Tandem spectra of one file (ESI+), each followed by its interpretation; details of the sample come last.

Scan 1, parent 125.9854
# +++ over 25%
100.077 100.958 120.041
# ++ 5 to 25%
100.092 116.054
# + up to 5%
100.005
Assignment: Reads as inorganic or metal-containing ion. This scan alone may not settle the call. (p = 0.61). tR 599 s.

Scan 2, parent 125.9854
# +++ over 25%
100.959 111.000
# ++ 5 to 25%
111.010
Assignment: Reads as inorganic or metal-containing ion. This scan alone may not settle the call. (p = 0.72). tR 566 s.

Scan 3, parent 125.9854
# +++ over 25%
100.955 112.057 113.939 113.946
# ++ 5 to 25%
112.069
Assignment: Reads as inorganic or metal-containing ion. This scan alone may not settle the call. (p = 0.71). tR 551 s.

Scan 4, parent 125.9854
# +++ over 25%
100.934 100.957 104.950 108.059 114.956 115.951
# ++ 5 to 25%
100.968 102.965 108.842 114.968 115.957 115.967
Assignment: Reads as inorganic or metal-containing ion. This scan alone may not settle the call. (p = 0.71). tR 511 s.

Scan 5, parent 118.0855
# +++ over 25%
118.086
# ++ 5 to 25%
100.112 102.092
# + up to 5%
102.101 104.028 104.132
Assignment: Ion formula probably C5H12NO2+. This scan alone may not settle the call. tR 532 s.

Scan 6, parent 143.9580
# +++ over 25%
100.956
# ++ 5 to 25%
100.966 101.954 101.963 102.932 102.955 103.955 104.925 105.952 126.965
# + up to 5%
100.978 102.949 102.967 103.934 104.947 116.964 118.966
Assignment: Reads as inorganic or metal-containing ion. (p = 0.80). tR 803 s.

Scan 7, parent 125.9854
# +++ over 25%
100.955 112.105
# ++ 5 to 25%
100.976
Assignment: Reads as inorganic or metal-containing ion. This scan alone may not settle the call. (p = 0.76). tR 535 s.

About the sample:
Source given for the study: Environmental
Instrument: Agilent 6545 LC/Q-TOF
Material: ex vivo human gut microbiome community
Treatment: risperidone
Title: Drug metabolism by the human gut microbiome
